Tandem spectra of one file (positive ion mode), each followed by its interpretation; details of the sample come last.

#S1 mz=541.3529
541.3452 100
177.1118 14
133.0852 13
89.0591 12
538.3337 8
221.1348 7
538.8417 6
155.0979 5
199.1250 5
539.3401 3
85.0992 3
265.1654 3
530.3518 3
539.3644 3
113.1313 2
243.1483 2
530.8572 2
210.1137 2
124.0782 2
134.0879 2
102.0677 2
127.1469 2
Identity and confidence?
Small ions: 133.0852 C6H13O3+, 113.1313 C8H17+, 89.0591 C4H9O2+. Often a marker: 133.0852 (polyethylene glycol unit), 89.0591 (polyethylene glycol unit); isomers are possible. Retention time: 377 s.

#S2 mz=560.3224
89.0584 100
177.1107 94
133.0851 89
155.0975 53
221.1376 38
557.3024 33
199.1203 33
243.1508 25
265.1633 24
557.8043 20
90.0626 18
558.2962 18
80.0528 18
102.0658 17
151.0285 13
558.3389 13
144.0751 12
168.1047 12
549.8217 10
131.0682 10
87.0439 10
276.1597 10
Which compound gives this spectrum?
Small ions: 102.0658 C3H8N3O+, 87.0439 C4H7O2+. Retention time: 204 s.

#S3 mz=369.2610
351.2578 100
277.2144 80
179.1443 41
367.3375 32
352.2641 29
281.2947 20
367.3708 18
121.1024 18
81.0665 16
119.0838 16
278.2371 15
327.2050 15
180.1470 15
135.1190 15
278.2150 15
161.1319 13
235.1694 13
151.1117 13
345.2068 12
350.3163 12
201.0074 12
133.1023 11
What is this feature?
Small ions: 161.1319 C12H17+, 151.1117 C10H15O+. Retention time: 330 s.

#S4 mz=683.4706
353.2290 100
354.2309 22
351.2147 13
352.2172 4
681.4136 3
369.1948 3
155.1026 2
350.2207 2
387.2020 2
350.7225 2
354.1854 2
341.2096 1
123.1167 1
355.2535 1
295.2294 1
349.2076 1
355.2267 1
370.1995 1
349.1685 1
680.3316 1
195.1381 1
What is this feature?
Ion formula probably C36H68NaO10+. Retention time: 243 s.

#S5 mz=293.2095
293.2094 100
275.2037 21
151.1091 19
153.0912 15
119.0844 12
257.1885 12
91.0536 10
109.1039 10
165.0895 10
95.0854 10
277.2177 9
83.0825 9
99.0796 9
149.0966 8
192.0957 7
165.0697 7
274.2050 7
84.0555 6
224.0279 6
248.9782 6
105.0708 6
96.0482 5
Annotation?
The ion is C18H29O3+. A better scan would help confirm this. Retention time: 256 s.

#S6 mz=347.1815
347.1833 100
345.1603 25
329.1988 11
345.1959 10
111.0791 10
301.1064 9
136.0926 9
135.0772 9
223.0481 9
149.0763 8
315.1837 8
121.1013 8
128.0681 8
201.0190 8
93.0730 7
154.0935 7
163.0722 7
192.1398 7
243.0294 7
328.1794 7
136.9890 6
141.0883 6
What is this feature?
Small ions: 121.1013 C9H13+. Retention time: 265 s.

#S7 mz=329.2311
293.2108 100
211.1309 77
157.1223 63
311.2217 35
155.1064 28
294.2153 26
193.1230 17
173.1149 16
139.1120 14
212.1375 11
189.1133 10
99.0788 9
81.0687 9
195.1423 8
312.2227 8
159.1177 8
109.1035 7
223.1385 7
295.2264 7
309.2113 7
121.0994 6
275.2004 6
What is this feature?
Ion formula probably C18H33O5+. This ion alone may not settle the call. Retention time: 257 s.

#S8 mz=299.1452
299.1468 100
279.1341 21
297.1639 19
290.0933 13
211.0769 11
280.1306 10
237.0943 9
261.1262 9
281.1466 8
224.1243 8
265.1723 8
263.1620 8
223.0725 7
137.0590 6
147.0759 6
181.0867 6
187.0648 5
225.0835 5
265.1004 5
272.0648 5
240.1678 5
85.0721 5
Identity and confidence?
Small ions: 147.0759 C5H11N2O3+. Retention time: 159 s.

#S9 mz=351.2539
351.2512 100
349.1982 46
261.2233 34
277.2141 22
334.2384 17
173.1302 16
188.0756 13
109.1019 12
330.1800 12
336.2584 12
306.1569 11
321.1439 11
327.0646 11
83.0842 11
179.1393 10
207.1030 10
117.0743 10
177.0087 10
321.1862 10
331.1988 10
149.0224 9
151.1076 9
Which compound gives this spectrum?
Ion formula probably C21H35O4+. A better scan would help confirm this. Retention time: 331 s.

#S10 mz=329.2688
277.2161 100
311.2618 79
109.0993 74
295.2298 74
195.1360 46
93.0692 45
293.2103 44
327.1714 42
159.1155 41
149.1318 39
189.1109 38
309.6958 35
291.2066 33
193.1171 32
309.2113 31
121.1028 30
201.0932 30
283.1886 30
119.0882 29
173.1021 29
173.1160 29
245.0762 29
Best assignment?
Assigned ions: 277.2161 C18H29O2+, 189.1109 C9H17O4+, 173.1160 C9H17O3+, 159.1155 C12H15+, 149.1318 C11H17+, 93.0692 C7H9+. The ion is C19H37O4+. Much of the strong signal is not assigned to this ion. Retention time: 310 s.

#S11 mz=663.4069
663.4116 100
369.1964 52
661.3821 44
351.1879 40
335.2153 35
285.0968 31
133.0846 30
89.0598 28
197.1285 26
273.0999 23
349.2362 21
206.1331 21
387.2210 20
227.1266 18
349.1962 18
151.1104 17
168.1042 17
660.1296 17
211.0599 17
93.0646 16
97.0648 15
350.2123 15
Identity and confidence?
Small ions: 97.0648 C6H9O+, 89.0598 C4H9O2+. Often a marker: 89.0598 (polyethylene glycol unit); isomers are possible. Retention time: 312 s.

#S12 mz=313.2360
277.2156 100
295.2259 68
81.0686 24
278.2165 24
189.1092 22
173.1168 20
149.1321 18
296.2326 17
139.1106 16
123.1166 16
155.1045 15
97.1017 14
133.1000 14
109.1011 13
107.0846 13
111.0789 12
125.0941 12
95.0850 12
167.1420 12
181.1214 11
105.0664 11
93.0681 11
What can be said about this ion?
Peaks explained: 295.2259 C18H31O3+, 277.2156 C18H29O2+. Ion formula probably C18H33O4+. Retention time: 240 s.

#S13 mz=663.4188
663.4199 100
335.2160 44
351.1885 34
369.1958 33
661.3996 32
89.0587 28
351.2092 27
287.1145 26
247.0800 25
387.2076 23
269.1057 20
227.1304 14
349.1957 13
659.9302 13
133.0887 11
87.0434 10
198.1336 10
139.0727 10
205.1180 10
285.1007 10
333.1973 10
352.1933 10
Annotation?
Small ions: 89.0587 C4H9O2+, 87.0434 C4H7O2+. Often a marker: 89.0587 (polyethylene glycol unit); isomers are possible. Retention time: 311 s.

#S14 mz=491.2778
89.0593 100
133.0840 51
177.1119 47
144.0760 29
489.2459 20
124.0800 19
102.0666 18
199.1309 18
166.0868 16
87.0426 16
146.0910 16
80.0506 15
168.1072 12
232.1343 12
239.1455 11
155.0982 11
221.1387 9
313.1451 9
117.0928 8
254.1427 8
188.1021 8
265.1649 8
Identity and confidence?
Small ions: 144.0760 C5H10N3O2+, 89.0593 C4H9O2+. Often a marker: 89.0593 (polyethylene glycol unit); isomers are possible. Retention time: 218 s.

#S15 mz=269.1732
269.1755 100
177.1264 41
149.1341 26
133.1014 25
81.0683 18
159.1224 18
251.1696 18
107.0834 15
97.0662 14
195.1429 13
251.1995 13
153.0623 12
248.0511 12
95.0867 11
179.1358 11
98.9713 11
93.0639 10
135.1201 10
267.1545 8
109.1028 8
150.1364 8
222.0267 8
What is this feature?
No annotation. Retention time: 229 s.

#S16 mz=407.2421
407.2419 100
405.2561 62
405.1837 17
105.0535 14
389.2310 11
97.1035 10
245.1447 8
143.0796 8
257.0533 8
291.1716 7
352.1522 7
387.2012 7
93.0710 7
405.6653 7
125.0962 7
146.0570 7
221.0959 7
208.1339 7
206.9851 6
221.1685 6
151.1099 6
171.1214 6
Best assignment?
Neutral losses: H2O to 389.2310. Small ions: 125.0962 C8H13O+, 105.0535 C4H9O3+. Retention time: 267 s.

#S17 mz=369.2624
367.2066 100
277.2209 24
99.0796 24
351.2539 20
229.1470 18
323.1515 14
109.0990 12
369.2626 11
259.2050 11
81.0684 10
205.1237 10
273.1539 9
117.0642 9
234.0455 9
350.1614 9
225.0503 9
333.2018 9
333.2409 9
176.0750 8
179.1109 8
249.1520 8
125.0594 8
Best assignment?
Ion formula probably C21H37O5+. A better scan would help confirm this. Retention time: 232 s.

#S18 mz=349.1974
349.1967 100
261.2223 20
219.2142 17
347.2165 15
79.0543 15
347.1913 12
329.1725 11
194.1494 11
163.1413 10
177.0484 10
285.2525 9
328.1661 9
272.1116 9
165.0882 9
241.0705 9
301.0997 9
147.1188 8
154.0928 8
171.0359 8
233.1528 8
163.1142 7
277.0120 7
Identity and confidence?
Small ions: 79.0543 C6H7+. Retention time: 322 s.
